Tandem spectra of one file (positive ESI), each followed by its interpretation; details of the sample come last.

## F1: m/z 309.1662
81.034; 60 "C5H5O+"
82.067; 45
84.081; 583 "C5H10N+"
96.045; 70 "C5H6NO+"
106.949; 57
110.061; 56
120.081; 50 "C8H10N+ (loss of C4H15NO7)"
127.040; 42 "C6H7O3+ (loss of C6H18N2O4)"
128.071; 430 "C6H10NO2+ (loss of C6H15NO5)"
130.087; 345 "C6H12NO2+ (loss of C6H13NO5)"
147.114; 56 "C6H15N2O2+ (loss of C6H10O5)"
164.106; 167
164.921; 1000
166.086; 84
168.103; 64 "C9H14NO2+ (loss of C3H11NO5)"
174.940; 45
180.105; 82
182.924; 43
191.076; 94
194.117; 138 "C11H16NO2+ (loss of CH9NO5)"
212.128; 156 "C11H18NO3+ (loss of CH7NO4)"
220.054; 100
225.123; 191 "C11H17N2O3+ (loss of CH8O4)"
226.128; 48
228.124; 109 "C11H18NO4+ (loss of CH7NO3)"
230.143; 52
237.084; 83
237.121; 42
246.132; 73
255.135; 64 "C12H19N2O4+ (loss of 3 H2O)"
256.119; 108 "C12H18NO5+ (loss of 2 H2O + NH3)"
273.143; 219
274.129; 85 "C12H20NO6+ (loss of H2O + NH3)"
Annotation?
Ion C12H25N2O7+, likely [M+H]+ of C12H24N2O7; structure open. Confidence 0.95. Retention 0.6 min.
Candidates for C12H24N2O7 [M+H]+, with the chance of each: fructosyl-lysine, NC(CCCCNCC(=O)C(O)C(O)C(O)CO)C(=O)O: 46%; NC(CCCCNC(C=O)C(O)C(O)C(O)CO)C(=O)O: 4%; other: 50%

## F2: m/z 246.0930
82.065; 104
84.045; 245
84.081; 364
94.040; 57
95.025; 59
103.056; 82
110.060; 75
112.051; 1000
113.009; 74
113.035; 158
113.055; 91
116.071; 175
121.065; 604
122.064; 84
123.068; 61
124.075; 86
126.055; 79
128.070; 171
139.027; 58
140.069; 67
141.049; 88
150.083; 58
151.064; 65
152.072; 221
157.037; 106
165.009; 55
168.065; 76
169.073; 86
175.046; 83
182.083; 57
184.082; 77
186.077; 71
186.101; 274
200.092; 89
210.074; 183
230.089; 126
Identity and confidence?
Low-mass fragments fit 152.072 C8H10NO2+, 116.071 C5H10NO2+, 113.035 C4H5N2O2+, 95.025 C4H3N2O+, 84.045 C4H6NO+, 82.065 C5H8N+. Retention 0.8 min.

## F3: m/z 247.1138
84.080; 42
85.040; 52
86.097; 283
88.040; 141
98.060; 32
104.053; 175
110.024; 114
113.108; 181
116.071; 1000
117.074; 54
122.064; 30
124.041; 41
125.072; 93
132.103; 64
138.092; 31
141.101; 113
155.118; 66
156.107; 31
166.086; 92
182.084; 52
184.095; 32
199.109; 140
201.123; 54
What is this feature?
Low-mass fragments fit 125.072 C6H9N2O+, 88.040 C3H6NO2+. Retention 1.8 min.

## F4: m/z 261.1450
84.045; 482 "C4H6NO+ (loss of C7H15NO4)"
86.097; 307 "C5H12N+ (loss of C6H9NO5)"
94.043; 81
107.048; 62
118.041; 74
132.101; 254
134.061; 80 "C8H8NO+ (loss of C3H13NO4)"
135.069; 1000 "C8H9NO+•"
136.070; 97
172.958; 59
197.131; 106
198.957; 70
200.957; 197
202.954; 212
213.984; 300
215.986; 263
224.958; 55
243.134; 65 "C11H19N2O4+ (loss of H2O)"
Which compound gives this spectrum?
Ion C11H21N2O5+, likely [M+H]+ of C11H20N2O5; structure open. Likely class: Carboxylic acids and derivatives. A better scan would help confirm this. Confidence 0.93. Retention 1.8 min.
Candidates for C11H20N2O5 [M+H]+, with the chance of each: Glu-Leu, CC(C)CC(NC(=O)C(N)CCC(=O)O)C(=O)O: 45%; glutamylisoleucine, CCC(C)C(NC(=O)C(N)CCC(=O)O)C(=O)O: 4%; other: 51%

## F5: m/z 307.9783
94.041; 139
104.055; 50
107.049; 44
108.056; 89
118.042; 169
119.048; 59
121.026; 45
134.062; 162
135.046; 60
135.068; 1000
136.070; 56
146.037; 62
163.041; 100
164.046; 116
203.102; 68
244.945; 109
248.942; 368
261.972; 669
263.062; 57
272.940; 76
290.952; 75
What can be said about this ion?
Likely metal adduct ion. Confidence 0.51. Retention 2.5 min.

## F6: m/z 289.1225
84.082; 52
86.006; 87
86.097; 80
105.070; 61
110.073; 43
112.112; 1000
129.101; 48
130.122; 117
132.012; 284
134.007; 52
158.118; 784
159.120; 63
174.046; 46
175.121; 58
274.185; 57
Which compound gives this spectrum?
Formula candidates: C12H21N2O4S+ (72% of fragment height). The first would be C12H20N2O4S as [M+H]+. If C12H21N2O4S+: assigned ions: 158.118 C8H16NO2+, 132.012 C4H6NO2S+, 112.112 C7H14N+, 105.070 C8H9+, 86.097 C5H12N+, 86.006 C3H4NS+. Retention 3.2 min.

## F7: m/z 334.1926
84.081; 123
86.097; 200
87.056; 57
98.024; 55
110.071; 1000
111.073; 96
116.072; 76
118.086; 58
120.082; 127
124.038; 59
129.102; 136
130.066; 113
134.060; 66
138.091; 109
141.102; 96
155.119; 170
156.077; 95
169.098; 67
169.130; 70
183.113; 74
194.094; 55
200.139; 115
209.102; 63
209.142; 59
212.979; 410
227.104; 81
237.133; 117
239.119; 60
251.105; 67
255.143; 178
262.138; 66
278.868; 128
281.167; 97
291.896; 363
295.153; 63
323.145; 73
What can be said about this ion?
Low-mass fragments fit 155.119 C8H15N2O+, 130.066 C9H8N+, 120.082 C8H10N+, 118.086 C5H12NO2+, 110.071 C5H8N3+, 98.024 C4H4NO2+, 87.056 C3H7N2O+, 86.097 C5H12N+, 84.081 C5H10N+. Retention 3.3 min.

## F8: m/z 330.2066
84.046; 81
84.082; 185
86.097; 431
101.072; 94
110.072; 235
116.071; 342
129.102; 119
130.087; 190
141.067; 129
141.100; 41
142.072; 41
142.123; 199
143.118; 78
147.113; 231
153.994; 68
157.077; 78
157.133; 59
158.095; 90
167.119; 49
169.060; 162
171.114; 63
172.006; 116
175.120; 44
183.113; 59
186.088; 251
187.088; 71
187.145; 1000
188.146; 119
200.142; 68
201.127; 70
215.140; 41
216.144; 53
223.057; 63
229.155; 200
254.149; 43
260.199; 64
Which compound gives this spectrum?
Low-mass fragments fit 142.123 C8H16NO+, 130.087 C6H12NO2+, 116.071 C5H10NO2+, 101.072 C4H9N2O+, 86.097 C5H12N+. Retention 3.3 min.

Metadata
Source: Kyphosus
Acquired on: maXis
Preparation in this study: Digesta homogenized in 50% MeOH/H2O (1:20 w/v), extracted at 4 C, dried, reconstituted with sulfadimethoxine internal standard. Kinetex polar C18 column, water/acetonitrile with 0.1% formic acid, Bruker maXis HD qToF, ESI positive, DDA.
Sample metadata: gut section: midgut; extract: 50% MeOH/H2O; material: gut digesta; method: polar C18, ESI positive, DDA, maXis HD
Title: Fishgut Samples from Kona June 2019
